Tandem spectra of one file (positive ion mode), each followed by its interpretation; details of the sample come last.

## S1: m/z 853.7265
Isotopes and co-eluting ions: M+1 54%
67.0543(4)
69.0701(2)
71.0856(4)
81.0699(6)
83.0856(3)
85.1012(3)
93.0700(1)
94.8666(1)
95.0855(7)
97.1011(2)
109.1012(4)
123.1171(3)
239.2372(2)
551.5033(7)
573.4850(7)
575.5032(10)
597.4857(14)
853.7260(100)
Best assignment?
Best ion formula, uncertain: C53H98NaO6+. tR 1109 s. CE 32.
Assigned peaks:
  m/z 853.7260 precursor
  m/z 597.4857 C37H66NaO4+
  m/z 573.4850 C35H66NaO4+
  m/z 239.2372 C16H31O+
  m/z 123.1171 C9H15+
  m/z 109.1012 C8H13+
  m/z 97.1011 C7H13+
  m/z 95.0855 C7H11+
  m/z 93.0700 C7H9+
  m/z 85.1012 C6H13+
  m/z 83.0856 C6H11+
  m/z 81.0699 C6H9+
  m/z 71.0856 C5H11+
  m/z 69.0701 C5H9+
  m/z 67.0543 C5H7+

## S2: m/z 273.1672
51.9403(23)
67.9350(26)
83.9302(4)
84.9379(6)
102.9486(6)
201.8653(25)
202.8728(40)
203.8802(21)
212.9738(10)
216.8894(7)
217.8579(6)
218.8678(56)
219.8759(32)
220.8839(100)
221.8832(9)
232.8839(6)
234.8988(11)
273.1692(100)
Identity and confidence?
Reads as inorganic or metal-containing ion. The spectrum may be mixed. tR 1100 s. CE 32.

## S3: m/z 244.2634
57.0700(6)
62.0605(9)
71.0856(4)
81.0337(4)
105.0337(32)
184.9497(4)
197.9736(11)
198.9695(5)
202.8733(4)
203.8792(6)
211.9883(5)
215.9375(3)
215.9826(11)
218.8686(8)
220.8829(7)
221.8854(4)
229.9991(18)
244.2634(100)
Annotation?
Ion C15H34NO+, likely [M+H]+ of C15H33NO; structure open. The spectrum may be mixed. tR 1109 s. CE 32.

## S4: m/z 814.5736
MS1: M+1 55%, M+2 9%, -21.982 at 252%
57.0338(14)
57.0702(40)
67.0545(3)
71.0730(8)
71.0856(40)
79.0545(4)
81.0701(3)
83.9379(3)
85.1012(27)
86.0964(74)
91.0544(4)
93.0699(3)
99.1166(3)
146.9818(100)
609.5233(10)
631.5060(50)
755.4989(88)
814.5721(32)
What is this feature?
Likely the lipid PC O-38:6 (C46H82NO7P, [M+Na]+). tR 1106 s. CE 32.
Assigned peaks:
  m/z 814.5721 precursor
  m/z 755.4989 C43H73NaO7P+ (loss of C3H9N)
  m/z 146.9818 C2H5NaO4P+
  m/z 86.0964 C5H12N+
  m/z 85.1012 C6H13+
  m/z 71.0856 C5H11+
  m/z 57.0702 C4H9+
  m/z 57.0338 C3H5O+

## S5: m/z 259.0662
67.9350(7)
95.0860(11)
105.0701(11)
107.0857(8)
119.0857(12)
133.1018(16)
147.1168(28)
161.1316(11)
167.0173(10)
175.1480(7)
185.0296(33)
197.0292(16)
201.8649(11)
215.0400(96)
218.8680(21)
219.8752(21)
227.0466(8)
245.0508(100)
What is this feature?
No confident formula. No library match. The spectrum may be mixed. tR 1110 s. CE 32.

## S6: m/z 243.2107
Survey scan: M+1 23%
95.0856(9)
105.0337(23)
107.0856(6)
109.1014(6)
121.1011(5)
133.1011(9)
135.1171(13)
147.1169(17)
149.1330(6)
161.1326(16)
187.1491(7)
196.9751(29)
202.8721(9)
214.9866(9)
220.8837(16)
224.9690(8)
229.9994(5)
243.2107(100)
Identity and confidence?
The ion is C18H27+. A better scan would help confirm this. tR 1109 s. CE 32.
Assigned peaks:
  m/z 243.2107 precursor
  m/z 187.1491 C14H19+ (loss of C4H8)
  m/z 161.1326 C12H17+ (loss of C6H10)
  m/z 149.1330 C11H17+ (loss of C7H10)
  m/z 147.1169 C11H15+ (loss of C7H12)
  m/z 135.1171 C10H15+
  m/z 133.1011 C10H13+
  m/z 121.1011 C9H13+
  m/z 109.1014 C8H13+
  m/z 107.0856 C8H11+
  m/z 95.0856 C7H11+

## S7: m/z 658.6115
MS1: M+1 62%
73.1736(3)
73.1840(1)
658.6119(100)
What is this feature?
Best ion formula, uncertain: C41H81NNaO3+. Another ion of the same compound would help confirm this. tR 1108 s. CE 32.

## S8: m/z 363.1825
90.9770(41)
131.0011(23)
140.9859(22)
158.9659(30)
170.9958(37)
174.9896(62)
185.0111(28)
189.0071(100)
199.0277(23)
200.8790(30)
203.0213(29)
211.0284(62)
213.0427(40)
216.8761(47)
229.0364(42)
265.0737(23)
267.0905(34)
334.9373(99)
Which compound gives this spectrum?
Reads as metal adduct ion. A better scan would help confirm this. The spectrum may be mixed. tR 1104 s. CE 32.

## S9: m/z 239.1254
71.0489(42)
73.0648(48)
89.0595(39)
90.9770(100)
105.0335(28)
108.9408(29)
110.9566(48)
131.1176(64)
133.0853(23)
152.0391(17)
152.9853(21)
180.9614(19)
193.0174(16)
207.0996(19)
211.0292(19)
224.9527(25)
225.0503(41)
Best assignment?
Best ion formula, uncertain: C11H20NaO4+. This spectrum alone may not be enough to confirm it. The spectrum may be mixed. tR 1105 s. CE 32.

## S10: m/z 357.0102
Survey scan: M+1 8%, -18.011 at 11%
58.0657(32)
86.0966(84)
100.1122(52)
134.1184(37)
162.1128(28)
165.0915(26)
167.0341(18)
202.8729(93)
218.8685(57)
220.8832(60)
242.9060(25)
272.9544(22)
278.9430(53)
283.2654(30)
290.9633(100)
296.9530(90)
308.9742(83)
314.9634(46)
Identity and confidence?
Reads as inorganic or metal-containing ion. tR 1099 s. CE 32.

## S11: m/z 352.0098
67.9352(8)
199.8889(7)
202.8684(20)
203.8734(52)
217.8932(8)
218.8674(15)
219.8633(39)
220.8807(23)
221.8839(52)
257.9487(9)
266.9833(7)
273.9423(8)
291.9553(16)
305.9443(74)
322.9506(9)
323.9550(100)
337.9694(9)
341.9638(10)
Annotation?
Reads as inorganic or metal-containing ion. The spectrum may be mixed. tR 1106 s. CE 32.

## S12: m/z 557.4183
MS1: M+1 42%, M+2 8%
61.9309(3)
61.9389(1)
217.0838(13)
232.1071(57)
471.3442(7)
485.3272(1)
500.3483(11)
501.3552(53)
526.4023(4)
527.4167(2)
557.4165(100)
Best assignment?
Precursor loses C4H8 to 501.3552. Tentative formulas, best first: C33H58NaO5+ 0.11. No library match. tR 1112 s. CE 32.

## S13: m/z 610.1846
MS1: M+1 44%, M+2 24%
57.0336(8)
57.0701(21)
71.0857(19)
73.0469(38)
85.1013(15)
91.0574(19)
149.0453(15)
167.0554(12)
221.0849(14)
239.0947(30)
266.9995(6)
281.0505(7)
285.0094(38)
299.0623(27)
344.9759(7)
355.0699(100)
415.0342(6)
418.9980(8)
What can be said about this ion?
Reads as siloxane background ion. tR 1106 s. CE 32.

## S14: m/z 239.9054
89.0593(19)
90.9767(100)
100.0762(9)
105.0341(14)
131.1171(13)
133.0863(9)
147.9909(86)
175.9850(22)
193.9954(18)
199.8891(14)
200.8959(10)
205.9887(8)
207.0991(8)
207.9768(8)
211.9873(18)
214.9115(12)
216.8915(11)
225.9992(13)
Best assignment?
No confident formula. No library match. The spectrum may be mixed. tR 1113 s. CE 32.

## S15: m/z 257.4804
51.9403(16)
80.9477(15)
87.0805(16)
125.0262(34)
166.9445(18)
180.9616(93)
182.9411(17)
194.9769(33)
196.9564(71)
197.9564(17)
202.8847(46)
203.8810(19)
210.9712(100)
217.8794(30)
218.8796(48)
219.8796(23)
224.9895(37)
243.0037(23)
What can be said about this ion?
Reads as inorganic or metal-containing ion. The spectrum may be mixed. tR 1100 s. CE 32.

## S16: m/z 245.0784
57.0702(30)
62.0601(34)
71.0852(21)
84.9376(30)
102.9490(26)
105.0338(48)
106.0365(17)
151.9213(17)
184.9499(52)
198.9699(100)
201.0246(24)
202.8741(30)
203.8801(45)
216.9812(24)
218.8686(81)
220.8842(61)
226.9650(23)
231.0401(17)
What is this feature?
Small ions: 71.0852 C5H11+, 62.0601 C2H8NO+, 57.0702 C4H9+. No confident formula. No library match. The spectrum may be mixed. tR 1102 s. CE 32.

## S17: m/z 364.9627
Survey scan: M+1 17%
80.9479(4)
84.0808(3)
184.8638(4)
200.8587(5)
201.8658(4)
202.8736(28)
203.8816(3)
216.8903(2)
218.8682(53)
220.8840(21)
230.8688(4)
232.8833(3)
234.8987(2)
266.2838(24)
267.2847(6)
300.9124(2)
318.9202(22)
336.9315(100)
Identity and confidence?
Reads as inorganic or metal-containing ion. tR 1111 s. CE 32.

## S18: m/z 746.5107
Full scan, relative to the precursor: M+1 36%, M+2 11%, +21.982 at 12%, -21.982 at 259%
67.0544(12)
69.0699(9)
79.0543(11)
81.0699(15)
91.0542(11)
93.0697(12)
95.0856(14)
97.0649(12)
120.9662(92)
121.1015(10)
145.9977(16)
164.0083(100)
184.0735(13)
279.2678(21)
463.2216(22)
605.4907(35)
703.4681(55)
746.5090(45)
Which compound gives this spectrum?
Best ion formula, uncertain: C41H74NNaO7P+. Class: Glycerophospholipids. tR 1106 s. CE 32.
Assigned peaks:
  m/z 746.5090 precursor
  m/z 703.4681 C39H69NaO7P+ (loss of C2H5N)
  m/z 605.4907 C39H66NaO3+
  m/z 463.2216 C23H37NaO6P+
  m/z 279.2678 C19H35O+
  m/z 164.0083 C2H8NNaO4P+
  m/z 145.9977 C2H6NNaO3P+
  m/z 121.1015 C9H13+
  m/z 97.0649 C6H9O+
  m/z 95.0856 C7H11+
  m/z 93.0697 C7H9+
  m/z 91.0542 C7H7+
  m/z 81.0699 C6H9+
  m/z 79.0543 C6H7+
  m/z 69.0699 C5H9+
  m/z 67.0544 C5H7+

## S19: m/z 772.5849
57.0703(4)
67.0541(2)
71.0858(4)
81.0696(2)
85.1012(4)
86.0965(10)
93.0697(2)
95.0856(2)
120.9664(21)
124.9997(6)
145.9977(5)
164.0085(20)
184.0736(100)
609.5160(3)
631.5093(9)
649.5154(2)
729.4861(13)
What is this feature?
Best ion formula, uncertain: C43H83NO8P+. This spectrum alone may not be enough to confirm it. The spectrum may be mixed. tR 1111 s. CE 32.
Assigned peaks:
  m/z 184.0736 C5H15NO4P+
  m/z 124.9997 C2H6O4P+
  m/z 86.0965 C5H12N+
  m/z 57.0703 C4H9+

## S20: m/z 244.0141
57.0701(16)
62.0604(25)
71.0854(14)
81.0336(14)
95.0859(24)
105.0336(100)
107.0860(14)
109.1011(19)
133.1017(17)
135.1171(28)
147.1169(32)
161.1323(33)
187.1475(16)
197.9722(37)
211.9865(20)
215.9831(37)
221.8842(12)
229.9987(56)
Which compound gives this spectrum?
Precursor loses C2H4 to 215.9831, C2H6O to 197.9722. Small ions: 62.0604 C2H8NO+. No confident formula. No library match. The spectrum may be mixed. tR 1108 s. CE 32.

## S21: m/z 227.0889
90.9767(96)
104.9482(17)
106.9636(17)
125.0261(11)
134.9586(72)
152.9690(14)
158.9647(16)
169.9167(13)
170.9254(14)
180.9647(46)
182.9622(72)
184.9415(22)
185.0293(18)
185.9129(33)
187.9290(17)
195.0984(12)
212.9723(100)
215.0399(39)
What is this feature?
Reads as inorganic or metal-containing ion. The spectrum may be mixed. tR 1103 s. CE 32.

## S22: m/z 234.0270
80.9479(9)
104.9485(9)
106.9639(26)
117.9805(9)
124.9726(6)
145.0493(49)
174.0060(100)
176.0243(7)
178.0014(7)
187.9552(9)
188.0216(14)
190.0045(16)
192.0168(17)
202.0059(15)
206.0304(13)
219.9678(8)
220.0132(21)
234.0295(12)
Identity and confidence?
Precursor loses C2H4O2 to 174.0060. Tentative formulas, best first: C6H9N3O5P+ 0.14. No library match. The spectrum may be mixed. tR 1105 s. CE 32.

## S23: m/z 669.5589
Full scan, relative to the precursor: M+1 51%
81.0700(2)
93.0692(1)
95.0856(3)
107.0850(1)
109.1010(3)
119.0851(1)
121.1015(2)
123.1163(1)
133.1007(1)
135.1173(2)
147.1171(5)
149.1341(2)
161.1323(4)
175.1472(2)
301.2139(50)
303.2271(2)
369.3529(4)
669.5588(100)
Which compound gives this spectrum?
A weak lead: CE 18:3, C45H74O2, [M+Na]+. tR 1107 s. CE 32.
Assigned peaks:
  m/z 669.5588 precursor
  m/z 369.3529 C27H45+
  m/z 301.2139 C18H30NaO2+
  m/z 161.1323 C12H17+
  m/z 147.1171 C11H15+
  m/z 135.1173 C10H15+
  m/z 109.1010 C8H13+
  m/z 95.0856 C7H11+
  m/z 81.0700 C6H9+

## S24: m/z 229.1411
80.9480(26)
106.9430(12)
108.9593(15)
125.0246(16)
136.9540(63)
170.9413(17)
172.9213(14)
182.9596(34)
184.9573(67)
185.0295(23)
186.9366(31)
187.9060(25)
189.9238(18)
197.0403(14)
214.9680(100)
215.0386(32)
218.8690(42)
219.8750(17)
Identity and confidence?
Reads as inorganic or metal-containing ion. The spectrum may be mixed. tR 1100 s. CE 32.

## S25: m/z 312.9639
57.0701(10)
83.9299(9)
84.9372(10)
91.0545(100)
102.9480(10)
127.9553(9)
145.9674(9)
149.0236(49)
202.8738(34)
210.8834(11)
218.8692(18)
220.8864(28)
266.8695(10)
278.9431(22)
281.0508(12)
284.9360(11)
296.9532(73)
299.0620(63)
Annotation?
Small ions: 91.0545 C7H7+, 57.0701 C4H9+. Possible markers: 91.0545 (benzyl or tropylium). No confident formula. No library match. The spectrum may be mixed. tR 1107 s. CE 32.

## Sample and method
Species: Homo sapiens
Instrument: Thermo Q Exactive HF-X Orbitrap
Study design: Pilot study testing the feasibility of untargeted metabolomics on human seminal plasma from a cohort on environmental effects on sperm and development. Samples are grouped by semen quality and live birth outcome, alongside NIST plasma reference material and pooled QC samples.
Material: seminal plasma
Birth outcome: Not-live birth
Clinical group: low semen quality
This injection: seminal quality: LSQ
Project: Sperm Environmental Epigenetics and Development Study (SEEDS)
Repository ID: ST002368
